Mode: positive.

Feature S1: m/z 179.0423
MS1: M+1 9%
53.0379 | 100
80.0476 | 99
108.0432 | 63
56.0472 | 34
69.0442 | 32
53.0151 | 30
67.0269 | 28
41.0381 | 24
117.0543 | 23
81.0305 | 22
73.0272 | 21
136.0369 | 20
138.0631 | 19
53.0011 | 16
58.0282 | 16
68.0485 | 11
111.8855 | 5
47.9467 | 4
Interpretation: Ion formula probably C8H7N2O3+. A better scan would help confirm this. Confidence 0.75. Eluted at 111 s. CE 20.
Peaks:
53.0011 C3HO+ loss of C5H6N2O2
53.0379 C4H5+ loss of C4H2N2O3
58.0282 C2H4NO+ loss of C6H3NO2
67.0269 C3H3N2+ loss of C5H4O3
80.0476 C5H6N+ loss of C3HNO3
108.0432 C6H6NO+ loss of C2HNO2
136.0369 C7H6NO2+ loss of HNCO

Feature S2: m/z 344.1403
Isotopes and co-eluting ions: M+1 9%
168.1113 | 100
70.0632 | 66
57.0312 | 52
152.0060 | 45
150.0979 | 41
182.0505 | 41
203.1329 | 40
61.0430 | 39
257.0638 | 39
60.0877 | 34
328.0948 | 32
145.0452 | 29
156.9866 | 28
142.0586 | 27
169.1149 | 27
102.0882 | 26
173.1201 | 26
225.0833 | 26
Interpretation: Losses from the precursor: C6H8O6 to 168.1113. Fragments with one fitting formula: 142.0586 C5H8N3O2+, 70.0632 C4H8N+. Possible markers: 70.0632 (proline immonium). No formula scored well. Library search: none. Eluted at 110 s. CE 20.

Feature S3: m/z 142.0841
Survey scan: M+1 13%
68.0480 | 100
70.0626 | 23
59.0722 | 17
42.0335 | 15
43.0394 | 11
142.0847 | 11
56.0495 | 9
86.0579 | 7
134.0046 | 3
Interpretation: Likely formula C7H11NO2 ([M+H]+, ion C7H12NO2+). A better scan would help confirm this. Confidence 0.85. Eluted at 110 s. CE 20.
Peaks:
42.0335 C2H4N+ loss of C5H8O2
56.0495 C3H6N+ loss of C4H6O2
68.0480 C4H6N+ loss of C3H6O2
86.0579 C4H8NO+ loss of C3H4O
142.0847 C7H12NO2+ (precursor)

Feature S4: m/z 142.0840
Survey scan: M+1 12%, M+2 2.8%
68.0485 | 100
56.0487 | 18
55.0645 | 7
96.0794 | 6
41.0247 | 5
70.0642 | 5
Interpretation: Likely formula C7H11NO2 ([M+H]+, ion C7H12NO2+). A better scan would help confirm this. Confidence 0.85. Eluted at 111 s. CE 20.
Peaks:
56.0487 C3H6N+ loss of C4H6O2
68.0485 C4H6N+ loss of C3H6O2
70.0642 C4H8N+ loss of C3H4O2
96.0794 C6H10N+ loss of CH2O2

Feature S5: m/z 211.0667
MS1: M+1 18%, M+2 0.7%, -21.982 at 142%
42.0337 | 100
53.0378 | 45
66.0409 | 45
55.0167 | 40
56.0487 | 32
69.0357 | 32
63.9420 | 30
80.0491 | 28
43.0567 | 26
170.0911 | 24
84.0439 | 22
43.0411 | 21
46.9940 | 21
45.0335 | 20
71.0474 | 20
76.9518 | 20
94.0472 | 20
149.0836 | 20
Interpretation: Fragments with one fitting formula: 56.0487 C3H6N+, 55.0167 C3H3O+, 45.0335 C2H5O+, 42.0337 C2H4N+. No formula scored well. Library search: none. Eluted at 110 s. CE 20.

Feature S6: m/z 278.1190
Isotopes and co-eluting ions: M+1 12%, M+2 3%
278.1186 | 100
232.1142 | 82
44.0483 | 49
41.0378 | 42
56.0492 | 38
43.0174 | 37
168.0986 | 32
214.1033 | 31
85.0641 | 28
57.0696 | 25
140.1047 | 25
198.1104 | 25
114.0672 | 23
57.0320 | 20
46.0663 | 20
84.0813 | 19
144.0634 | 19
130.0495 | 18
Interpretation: Likely formula C11H19NO7 ([M+H]+, ion C11H20NO7+). A better scan would help confirm this. Confidence 0.87. Eluted at 111 s. CE 20.
Peaks:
41.0378 C3H5+
43.0174 C2H3O+
44.0483 C2H6N+
46.0663 C2H8N+
56.0492 C3H6N+
57.0320 C3H5O+
57.0696 C4H9+
84.0813 C5H10N+ loss of C6H10O7
85.0641 C5H9O+ loss of C6H11NO6
130.0495 C5H8NO3+ loss of C6H12O4
140.1047 C8H14NO+ loss of C3H6O6
144.0634 C6H10NO3+ loss of C5H10O4
198.1104 C10H16NO3+ loss of CH4O4
232.1142 C10H18NO5+ loss of CH2O2

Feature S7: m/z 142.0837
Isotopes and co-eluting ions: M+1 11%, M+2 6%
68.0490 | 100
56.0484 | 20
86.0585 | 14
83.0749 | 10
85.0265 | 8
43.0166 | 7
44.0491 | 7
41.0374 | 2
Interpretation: Likely formula C7H11NO2 ([M+H]+, ion C7H12NO2+). Confidence 0.85. Eluted at 110 s. CE 20.
Peaks:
43.0166 C2H3O+ loss of C5H9NO
44.0491 C2H6N+ loss of C5H6O2
56.0484 C3H6N+ loss of C4H6O2
68.0490 C4H6N+ loss of C3H6O2
85.0265 C4H5O2+ loss of C3H7N
86.0585 C4H8NO+ loss of C3H4O

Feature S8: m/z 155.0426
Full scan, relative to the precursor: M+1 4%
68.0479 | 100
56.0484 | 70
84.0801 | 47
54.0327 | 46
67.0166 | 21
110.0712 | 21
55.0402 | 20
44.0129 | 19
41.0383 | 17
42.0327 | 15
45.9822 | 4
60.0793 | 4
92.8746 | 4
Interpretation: Likely formula C6H6N2O3 ([M+H]+, ion C6H7N2O3+). Confidence 0.76. Eluted at 110 s. CE 20.
Peaks:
41.0383 C3H5+ loss of C3H2N2O3
42.0327 C2H4N+ loss of C4H3NO3
44.0129 CH2NO+ loss of C5H5NO2
54.0327 C3H4N+ loss of C3H3NO3
56.0484 C3H6N+ loss of C3HNO3
67.0166 C4H3O+ loss of C2H4N2O2
68.0479 C4H6N+ loss of C2HNO3
Candidates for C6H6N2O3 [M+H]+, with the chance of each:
Acipimox, Cc1cnc(C(=O)O)c[n+]1[O-], p=0.27
other, p=0.73

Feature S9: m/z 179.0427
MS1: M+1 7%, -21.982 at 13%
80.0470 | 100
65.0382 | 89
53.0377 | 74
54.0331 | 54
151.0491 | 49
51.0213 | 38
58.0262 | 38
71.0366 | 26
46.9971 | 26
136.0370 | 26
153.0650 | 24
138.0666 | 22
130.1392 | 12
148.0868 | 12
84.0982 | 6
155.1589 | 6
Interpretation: Ion formula probably C8H7N2O3+. A better scan would help confirm this. Confidence 0.76. Eluted at 110 s. CE 20.
Peaks:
51.0213 C4H3+ loss of C4H4N2O3
53.0377 C4H5+ loss of C4H2N2O3
54.0331 C3H4N+ loss of C5H3NO3
65.0382 C5H5+ loss of C3H2N2O3
136.0370 C7H6NO2+ loss of HNCO
151.0491 C7H7N2O2+ loss of CO

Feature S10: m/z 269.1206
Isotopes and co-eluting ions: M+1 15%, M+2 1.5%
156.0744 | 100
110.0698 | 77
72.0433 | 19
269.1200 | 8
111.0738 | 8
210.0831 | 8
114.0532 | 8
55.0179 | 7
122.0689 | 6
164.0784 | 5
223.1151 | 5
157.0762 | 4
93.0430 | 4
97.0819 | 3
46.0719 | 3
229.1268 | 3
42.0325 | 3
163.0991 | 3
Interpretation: [M+H]+ of C11H16N4O4, probably N-Acetyl-L-carnosine, CC(=O)NCCC(=O)NC(Cc1cnc[nH]1)C(=O)O. Confidence 0.88. Eluted at 111 s. CE 20.
Peaks:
55.0179 C3H3O+
72.0433 C3H6NO+ loss of C8H11N3O3
110.0698 C5H8N3+ histidine immonium
122.0689 C6H8N3+ loss of C5H9NO4
156.0744 C6H10N3O2+ (*NC(Cc1cnc[nH]1)C(=O)O)
269.1200 C11H17N4O4+ (precursor)
Candidates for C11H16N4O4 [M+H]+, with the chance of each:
N-Acetyl-L-carnosine, CC(=O)NCCC(=O)NC(Cc1cnc[nH]1)C(=O)O, p=0.88
other, p=0.12

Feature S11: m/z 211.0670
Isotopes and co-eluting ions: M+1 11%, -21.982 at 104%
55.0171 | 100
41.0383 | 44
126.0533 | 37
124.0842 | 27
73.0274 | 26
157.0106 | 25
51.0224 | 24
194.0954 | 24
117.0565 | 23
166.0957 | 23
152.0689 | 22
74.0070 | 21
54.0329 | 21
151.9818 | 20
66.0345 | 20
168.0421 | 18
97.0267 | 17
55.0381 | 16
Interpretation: Fragments with one fitting formula: 73.0274 C3H5O2+, 66.0345 C4H4N+, 55.0171 C3H3O+, 54.0329 C3H4N+, 41.0383 C3H5+. No formula scored well. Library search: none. Eluted at 109 s. CE 20.

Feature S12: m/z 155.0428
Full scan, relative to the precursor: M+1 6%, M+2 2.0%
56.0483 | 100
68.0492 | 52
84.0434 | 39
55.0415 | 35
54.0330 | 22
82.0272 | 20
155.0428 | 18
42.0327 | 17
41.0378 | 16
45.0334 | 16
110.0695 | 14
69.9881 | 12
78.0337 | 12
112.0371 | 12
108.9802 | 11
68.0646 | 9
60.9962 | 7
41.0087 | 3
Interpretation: Likely formula C6H6N2O3 ([M+H]+, ion C6H7N2O3+). A better scan would help confirm this. Confidence 0.74. Eluted at 111 s. CE 20.
Peaks:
41.0378 C3H5+ loss of C3H2N2O3
42.0327 C2H4N+ loss of C4H3NO3
45.0334 C2H5O+ loss of C4H2N2O2
54.0330 C3H4N+ loss of C3H3NO3
56.0483 C3H6N+ loss of C3HNO3
68.0492 C4H6N+ loss of C2HNO3
78.0337 C5H4N+ loss of CH3NO3
82.0272 C4H4NO+ loss of C2H3NO2
84.0434 C4H6NO+ loss of C2HNO2
112.0371 C5H6NO2+ loss of HNCO
155.0428 C6H7N2O3+ (precursor)
Candidates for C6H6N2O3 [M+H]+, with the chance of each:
Acipimox, Cc1cnc(C(=O)O)c[n+]1[O-], p=0.26
other, p=0.74

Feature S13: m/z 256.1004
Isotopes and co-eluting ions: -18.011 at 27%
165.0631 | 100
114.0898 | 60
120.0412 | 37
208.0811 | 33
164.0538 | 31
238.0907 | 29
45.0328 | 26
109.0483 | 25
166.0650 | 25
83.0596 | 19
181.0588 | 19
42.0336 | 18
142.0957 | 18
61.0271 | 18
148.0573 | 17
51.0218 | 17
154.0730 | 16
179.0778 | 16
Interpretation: [M+H]+ of C9H13N5O4; best candidate, uncertain: 7,8-Dihydroneopterin, N=c1nc(O)c2c([nH]1)NCC(C(O)C(O)CO)=N2. A better scan would help confirm this. Confidence 0.62. Eluted at 110 s. CE 20.
Peaks:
42.0336 C2H4N+
45.0328 C2H5O+
51.0218 C4H3+
61.0271 C2H5O2+ loss of C7H9N5O2
83.0596 C4H7N2+ loss of C5H7N3O4
109.0483 C3H9O4+ loss of C6H5N5
114.0898 C6H12NO+ loss of C3H2N4O3
142.0957 C6H12N3O+ loss of C3H2N2O3
179.0778 C4H11N4O4+ loss of C5H3N
181.0588 C8H9N2O3+ loss of CH5N3O
208.0811 C8H10N5O2+ loss of CH4O2
238.0907 C9H12N5O3+ loss of H2O
Candidates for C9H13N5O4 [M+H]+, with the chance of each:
7,8-Dihydroneopterin, N=c1nc(O)c2c([nH]1)NCC(C(O)C(O)CO)=N2, p=0.62
Nc1nc2c(c(=O)[nH]1)NCC(C(O)C(O)CO)=N2, p=0.12
Nc1nc2c(c(=O)[nH]1)NCN2CC(=O)C(O)CO, p=0.04
other, p=0.22

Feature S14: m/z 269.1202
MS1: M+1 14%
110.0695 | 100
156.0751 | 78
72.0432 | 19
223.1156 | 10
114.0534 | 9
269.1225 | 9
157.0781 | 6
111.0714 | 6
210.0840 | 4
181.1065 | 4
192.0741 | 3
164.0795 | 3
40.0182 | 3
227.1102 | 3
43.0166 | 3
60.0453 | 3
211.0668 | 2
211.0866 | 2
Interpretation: [M+H]+ of C11H16N4O4, probably N-Acetyl-L-carnosine, CC(=O)NCCC(=O)NC(Cc1cnc[nH]1)C(=O)O. Confidence 0.90. Eluted at 110 s. CE 20.
Peaks:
72.0432 C3H6NO+ loss of C8H11N3O3
110.0695 C5H8N3+ histidine immonium
114.0534 C5H8NO2+ (*C(=O)CCNC(C)=O)
156.0751 C6H10N3O2+ (*NC(Cc1cnc[nH]1)C(=O)O)
223.1156 C10H15N4O2+ loss of CH2O2
269.1225 C11H17N4O4+ (precursor)
Candidates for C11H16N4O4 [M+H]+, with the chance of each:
N-Acetyl-L-carnosine, CC(=O)NCCC(=O)NC(Cc1cnc[nH]1)C(=O)O, p=0.90
other, p=0.10

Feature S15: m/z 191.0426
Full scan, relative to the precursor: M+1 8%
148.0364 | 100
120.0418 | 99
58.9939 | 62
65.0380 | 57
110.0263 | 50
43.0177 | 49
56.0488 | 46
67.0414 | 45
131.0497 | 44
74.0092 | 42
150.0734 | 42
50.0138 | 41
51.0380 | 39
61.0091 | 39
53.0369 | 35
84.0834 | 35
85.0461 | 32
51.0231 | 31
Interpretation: Ion formula probably C9H7N2O3+. A better scan would help confirm this. Much of the strong signal is not assigned to this ion. Eluted at 110 s. CE 20.

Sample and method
Sample origin: Homo sapiens
Mass spectrometer: Bruker TIMS tof MS
Study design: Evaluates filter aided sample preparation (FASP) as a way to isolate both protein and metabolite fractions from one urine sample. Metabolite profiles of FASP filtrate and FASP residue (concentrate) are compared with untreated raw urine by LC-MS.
Sample: material: urine; extract: untreated raw urine; chromatography: Reversed phase; Bruker Intensity Solo 1.8 C18-2 (2.1 × 100 mm 1.8 μm 90 Å); factor: Metabolite peak Area; sample source: Urine
Dataset: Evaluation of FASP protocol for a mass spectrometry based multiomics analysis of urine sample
